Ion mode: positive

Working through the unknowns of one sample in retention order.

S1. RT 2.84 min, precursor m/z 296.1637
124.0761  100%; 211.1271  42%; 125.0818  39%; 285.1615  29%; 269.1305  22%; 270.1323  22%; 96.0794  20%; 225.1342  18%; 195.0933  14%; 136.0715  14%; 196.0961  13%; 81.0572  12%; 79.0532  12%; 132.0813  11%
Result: Tentative composition C19H22NO2+. Some main peaks are unassigned, so the spectrum may be mixed.

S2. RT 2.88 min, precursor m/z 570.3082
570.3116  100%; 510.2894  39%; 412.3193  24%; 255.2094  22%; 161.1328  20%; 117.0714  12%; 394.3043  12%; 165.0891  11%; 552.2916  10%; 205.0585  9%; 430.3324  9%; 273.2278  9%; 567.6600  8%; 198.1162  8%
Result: Tentative composition C29H48NO8S+. A better scan would help confirm this.
Peak formulas, by exact mass: 161.1328 C12H17+; 255.2094 C19H27+; 412.3193 C27H42NO2+; 510.2894 C27H44NO6S+; 570.3116 C29H48NO8S+ (precursor)

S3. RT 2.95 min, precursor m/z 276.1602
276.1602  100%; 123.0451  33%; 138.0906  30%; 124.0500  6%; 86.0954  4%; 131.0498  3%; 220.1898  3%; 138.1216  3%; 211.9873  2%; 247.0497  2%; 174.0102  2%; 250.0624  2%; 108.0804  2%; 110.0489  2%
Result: Ion formula C16H22NO3+; adduct and structure open. A better scan would help confirm this.

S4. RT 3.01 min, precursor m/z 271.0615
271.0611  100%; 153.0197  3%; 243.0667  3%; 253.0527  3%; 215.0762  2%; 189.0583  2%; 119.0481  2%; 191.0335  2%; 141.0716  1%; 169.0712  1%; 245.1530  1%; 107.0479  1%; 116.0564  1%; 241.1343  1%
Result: Tentative composition C15H11O5+.

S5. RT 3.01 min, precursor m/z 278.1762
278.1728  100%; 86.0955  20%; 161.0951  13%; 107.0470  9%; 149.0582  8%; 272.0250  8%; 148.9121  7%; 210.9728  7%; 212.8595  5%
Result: Ion formula C16H24NO3+; adduct and structure open. A better scan would help confirm this.

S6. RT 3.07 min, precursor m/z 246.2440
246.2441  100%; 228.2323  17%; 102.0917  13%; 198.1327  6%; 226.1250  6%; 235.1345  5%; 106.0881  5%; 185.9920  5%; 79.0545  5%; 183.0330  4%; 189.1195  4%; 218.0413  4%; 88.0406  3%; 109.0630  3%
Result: Tentative composition C14H32NO2+.

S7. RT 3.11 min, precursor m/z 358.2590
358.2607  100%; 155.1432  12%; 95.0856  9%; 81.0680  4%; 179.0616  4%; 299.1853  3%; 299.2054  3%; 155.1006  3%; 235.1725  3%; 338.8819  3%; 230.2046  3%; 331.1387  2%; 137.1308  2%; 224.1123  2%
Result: Tentative composition C19H36NO5+.

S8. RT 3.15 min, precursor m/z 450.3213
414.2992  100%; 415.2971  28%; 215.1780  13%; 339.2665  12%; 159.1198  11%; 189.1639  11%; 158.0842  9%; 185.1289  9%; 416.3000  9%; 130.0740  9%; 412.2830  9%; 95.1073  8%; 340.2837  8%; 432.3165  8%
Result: C26H44NO5+; most likely C26H43NO5 as [M+H]+. No structure assigned. Class: Steroids and steroid derivatives.
Ranked candidates for C26H43NO5 [M+H]+: glycodeoxycholic acid, CC(CCC(=O)NCC(=O)O)C1CCC2C3CCC4CC(O)CCC4(C)C3CC(O)C12C: 0.30; Glycohyodeoxycholic acid, CC(CCC(=O)NCC(=O)O)C1CCC2C3CC(O)C4CC(O)CCC4(C)C3CCC12C: 0.04; something else: 0.66
Peak formulas, by exact mass: 189.1639 C14H21+; 215.1780 C16H23+; 339.2665 C24H35O+; 340.2837 C20H38NO3+; 414.2992 C26H40NO3+

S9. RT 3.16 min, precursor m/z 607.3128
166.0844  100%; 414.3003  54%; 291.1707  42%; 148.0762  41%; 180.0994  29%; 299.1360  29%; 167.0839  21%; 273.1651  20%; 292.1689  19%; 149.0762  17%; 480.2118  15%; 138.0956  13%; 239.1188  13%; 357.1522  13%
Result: Tentative composition C33H43N4O7+. Class: Tetrapyrroles and derivatives. A better scan would help confirm this.
Peak formulas, by exact mass: 148.0762 C9H10NO+; 239.1188 C15H15N2O+; 273.1651 C21H21+; 291.1707 C16H23N2O3+; 292.1689 C20H22NO+; 357.1522 C15H23N3O7+•; 480.2118 C26H30N3O6+

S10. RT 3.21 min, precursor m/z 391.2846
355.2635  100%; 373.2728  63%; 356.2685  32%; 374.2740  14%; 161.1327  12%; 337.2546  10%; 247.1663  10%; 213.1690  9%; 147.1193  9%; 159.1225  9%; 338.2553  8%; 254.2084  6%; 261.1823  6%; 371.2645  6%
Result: Ion formula C24H39O4+; adduct and structure open. A better scan would help confirm this.
Peak formulas, by exact mass: 161.1327 C12H17+; 355.2635 C24H35O2+; 373.2728 C24H37O3+

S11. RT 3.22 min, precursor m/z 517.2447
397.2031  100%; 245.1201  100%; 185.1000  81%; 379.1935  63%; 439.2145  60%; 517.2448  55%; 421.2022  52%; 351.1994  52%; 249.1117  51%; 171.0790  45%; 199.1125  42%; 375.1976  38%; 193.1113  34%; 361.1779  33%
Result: Tentative composition C28H37O9+. A better scan would help confirm this.

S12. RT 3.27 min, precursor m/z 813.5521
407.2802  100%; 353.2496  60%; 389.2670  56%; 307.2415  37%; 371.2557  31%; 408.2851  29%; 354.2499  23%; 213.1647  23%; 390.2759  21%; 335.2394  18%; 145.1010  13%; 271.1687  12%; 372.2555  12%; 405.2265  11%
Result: Tentative composition C48H77O10+.
Peak formulas, by exact mass: 145.1010 C11H13+; 213.1647 C16H21+; 271.1687 C18H23O2+; 307.2415 C23H31+; 353.2496 C24H33O2+; 371.2557 C24H35O3+; 389.2670 C24H37O4+; 390.2759 C24H38O4+•; 405.2265 C23H33O6+; 407.2802 C24H39O5+

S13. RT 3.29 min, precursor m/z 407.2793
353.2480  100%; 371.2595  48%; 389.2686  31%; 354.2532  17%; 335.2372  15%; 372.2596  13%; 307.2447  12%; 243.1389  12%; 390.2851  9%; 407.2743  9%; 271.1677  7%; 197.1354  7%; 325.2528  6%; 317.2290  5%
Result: [M+H]+ of C24H38O5; probably 3-alpha-7-beta-12-keto, CC(CCC(=O)O)C1CCC2C3C(O)CC4CC(O)CCC4(C)C3CC(=O)C12C or a near isomer.
Ranked candidates for C24H38O5 [M+H]+: 3-alpha-7-beta-12-keto, CC(CCC(=O)O)C1CCC2C3C(O)CC4CC(O)CCC4(C)C3CC(=O)C12C: 0.30; 3alpha,12beta-Dihydroxy-11-oxo-5beta-cholan-24-oic Acid, CC(CCC(=O)O)C1CCC2C3CCC4CC(O)CCC4(C)C3C(=O)C(O)C12C: 0.04; 3alpha,9alpha-Dihydroxy-11-oxo-5beta-cholan-24-oic Acid, CC(CCC(=O)O)C1CCC2C3CCC4CC(O)CCC4(C)C3(O)C(=O)CC12C: 0.03; CC(CCC(=O)O)C1CCC2C3C(O)C(=O)C4CC(O)CCC4(C)C3CCC12C: 0.03; something else: 0.60
Peak formulas, by exact mass: 325.2528 C23H33O+; 335.2372 C24H31O+; 353.2480 C24H33O2+; 371.2595 C24H35O3+; 389.2686 C24H37O4+; 407.2743 C24H39O5+ (precursor)

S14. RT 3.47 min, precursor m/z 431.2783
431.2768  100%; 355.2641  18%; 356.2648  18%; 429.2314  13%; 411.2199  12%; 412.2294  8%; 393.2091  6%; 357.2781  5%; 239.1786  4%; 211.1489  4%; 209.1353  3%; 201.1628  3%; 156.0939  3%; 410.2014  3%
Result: Tentative composition C24H40NaO5+. This ion alone may not settle the call.

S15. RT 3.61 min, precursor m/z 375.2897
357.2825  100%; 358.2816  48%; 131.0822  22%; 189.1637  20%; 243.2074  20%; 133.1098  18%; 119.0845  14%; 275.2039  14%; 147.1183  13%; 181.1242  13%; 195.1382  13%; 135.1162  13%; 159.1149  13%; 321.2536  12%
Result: Ion formula C24H39O3+; adduct and structure open.

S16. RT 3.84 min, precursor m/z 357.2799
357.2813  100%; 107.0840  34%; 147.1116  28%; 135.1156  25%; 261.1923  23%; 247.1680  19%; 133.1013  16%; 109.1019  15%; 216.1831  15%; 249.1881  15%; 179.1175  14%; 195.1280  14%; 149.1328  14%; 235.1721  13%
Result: Tentative composition C24H37O2+.

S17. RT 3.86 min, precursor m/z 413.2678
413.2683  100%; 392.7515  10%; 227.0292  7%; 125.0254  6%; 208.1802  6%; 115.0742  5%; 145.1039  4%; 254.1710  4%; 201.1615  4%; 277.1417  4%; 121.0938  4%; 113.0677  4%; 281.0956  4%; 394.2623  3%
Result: Tentative composition C24H38NaO4+. A better scan would help confirm this.

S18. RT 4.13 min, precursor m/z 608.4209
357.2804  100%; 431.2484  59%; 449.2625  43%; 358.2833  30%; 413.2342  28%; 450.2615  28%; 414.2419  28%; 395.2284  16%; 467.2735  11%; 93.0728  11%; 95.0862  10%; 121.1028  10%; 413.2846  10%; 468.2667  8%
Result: By mass alone: 95.0862 C7H11+.

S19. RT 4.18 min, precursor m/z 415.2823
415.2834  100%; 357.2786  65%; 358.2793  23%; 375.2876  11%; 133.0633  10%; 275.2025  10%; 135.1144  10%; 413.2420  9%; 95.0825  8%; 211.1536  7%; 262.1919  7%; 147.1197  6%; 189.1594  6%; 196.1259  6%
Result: Tentatively ChenoDeoxyCholic acid, CC(CCC(=O)O)C1CCC2C3C(O)CC4CC(O)CCC4(C)C3CCC12C or a related isomer (C24H40O4, [M+Na]+).
Ranked candidates for C24H40O4 [M+Na]+: ChenoDeoxyCholic acid, CC(CCC(=O)O)C1CCC2C3C(O)CC4CC(O)CCC4(C)C3CCC12C: 0.07; Deoxycholic acid, CC(CCC(=O)O)C1CCC2C3CCC4CC(O)CCC4(C)C3CC(O)C12C: 0.05; something else: 0.88
Peak formulas, by exact mass: 133.0633 C7H10NaO+; 262.1919 C17H26O2+•; 357.2786 C24H37O2+; 415.2834 C24H40NaO4+ (precursor)

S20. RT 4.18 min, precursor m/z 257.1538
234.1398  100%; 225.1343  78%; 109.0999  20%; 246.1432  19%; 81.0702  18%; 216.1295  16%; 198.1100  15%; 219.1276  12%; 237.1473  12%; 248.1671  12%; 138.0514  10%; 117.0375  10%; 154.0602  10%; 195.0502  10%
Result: Precursor loses HF to 237.1473. By mass alone: 81.0702 C6H9+.

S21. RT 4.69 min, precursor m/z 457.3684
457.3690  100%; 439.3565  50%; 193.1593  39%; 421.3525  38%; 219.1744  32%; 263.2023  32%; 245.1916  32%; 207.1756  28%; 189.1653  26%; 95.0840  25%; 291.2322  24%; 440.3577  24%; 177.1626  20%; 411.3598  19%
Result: Ion formula C30H49O3+; adduct and structure open. A better scan would help confirm this.

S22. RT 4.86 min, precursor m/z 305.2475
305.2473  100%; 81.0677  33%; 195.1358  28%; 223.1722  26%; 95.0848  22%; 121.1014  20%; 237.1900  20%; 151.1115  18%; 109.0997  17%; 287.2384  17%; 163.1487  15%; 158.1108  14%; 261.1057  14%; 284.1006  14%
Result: Ion formula C20H33O2+; adduct and structure open. Some main peaks are unassigned, so the spectrum may be mixed.

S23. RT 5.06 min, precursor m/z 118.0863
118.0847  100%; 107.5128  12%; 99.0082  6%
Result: Tentative composition C5H12NO2+. A better scan would help confirm this.

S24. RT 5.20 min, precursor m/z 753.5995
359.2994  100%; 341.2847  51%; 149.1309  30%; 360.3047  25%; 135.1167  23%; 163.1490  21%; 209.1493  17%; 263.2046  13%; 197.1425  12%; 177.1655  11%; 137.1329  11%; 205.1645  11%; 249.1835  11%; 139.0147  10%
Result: Ion formula C48H81O6+; adduct and structure open. A better scan would help confirm this. Some main peaks are unassigned, so the spectrum may be mixed.

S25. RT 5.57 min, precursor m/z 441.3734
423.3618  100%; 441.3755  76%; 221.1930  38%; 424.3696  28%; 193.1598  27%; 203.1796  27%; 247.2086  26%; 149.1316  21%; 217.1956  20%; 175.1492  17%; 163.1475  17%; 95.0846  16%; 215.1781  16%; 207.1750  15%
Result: Tentatively Soyaspongenol C, CC1(C)C=CC2(C)CCC3(C)C(=CCC4C5(C)CCC(O)C(C)(CO)C5CCC43C)C2C1 or a related isomer (C30H48O2, [M+H]+).
Ranked candidates for C30H48O2 [M+H]+: Soyaspongenol C, CC1(C)C=CC2(C)CCC3(C)C(=CCC4C5(C)CCC(O)C(C)(CO)C5CCC43C)C2C1: 0.27; CC1(C)CCC23CCC4(C)C(CCC5C6(C)CC(=O)CC(C)(C)C6CCC54C)C2C1OC3: 0.11; allobetulone, CC1(C)CCC23CCC4(C)C(CCC5C6(C)CCC(=O)C(C)(C)C6CCC54C)C2C1OC3: 0.08; something else: 0.54
Peak formulas, by exact mass: 95.0846 C7H11+; 149.1316 C11H17+; 163.1475 C12H19+; 193.1598 C13H21O+; 203.1796 C15H23+; 207.1750 C14H23O+; 215.1781 C16H23+; 217.1956 C16H25+; 423.3618 C30H47O+; 424.3696 C30H48O+•; 441.3755 C30H49O2+ (precursor)

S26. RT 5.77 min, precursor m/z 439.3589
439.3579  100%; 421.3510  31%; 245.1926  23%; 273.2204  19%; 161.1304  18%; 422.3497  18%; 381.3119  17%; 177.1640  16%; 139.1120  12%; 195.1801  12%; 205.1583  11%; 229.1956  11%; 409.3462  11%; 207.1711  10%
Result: Tentative composition C30H47O2+.

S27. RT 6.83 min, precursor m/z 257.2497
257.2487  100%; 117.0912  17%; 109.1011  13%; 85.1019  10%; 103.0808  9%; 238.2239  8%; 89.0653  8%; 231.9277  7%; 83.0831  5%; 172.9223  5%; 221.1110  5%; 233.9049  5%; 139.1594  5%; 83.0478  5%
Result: By mass alone: 85.1019 C6H13+.

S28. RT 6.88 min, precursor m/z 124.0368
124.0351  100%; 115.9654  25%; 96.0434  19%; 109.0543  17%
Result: Tentative composition C4H7NNaO2+. A better scan would help confirm this.

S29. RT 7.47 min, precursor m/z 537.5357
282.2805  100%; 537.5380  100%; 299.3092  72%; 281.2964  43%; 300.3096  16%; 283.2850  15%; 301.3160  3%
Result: Tentatively N-[2-(hexadecanoylamino)ethyl]hexadecanamide, CCCCCCCCCCCCCCCC(=O)NCCNC(=O)CCCCCCCCCCCCCCC or a related isomer (C34H68N2O2, [M+H]+). A better scan would help confirm this.
Ranked candidates for C34H68N2O2 [M+H]+: N-[2-(hexadecanoylamino)ethyl]hexadecanamide, CCCCCCCCCCCCCCCC(=O)NCCNC(=O)CCCCCCCCCCCCCCC: 0.63; something else: 0.37
Peak formulas, by exact mass: 281.2964 C18H37N2+; 282.2805 C18H36NO+; 537.5380 C34H69N2O2+ (precursor)
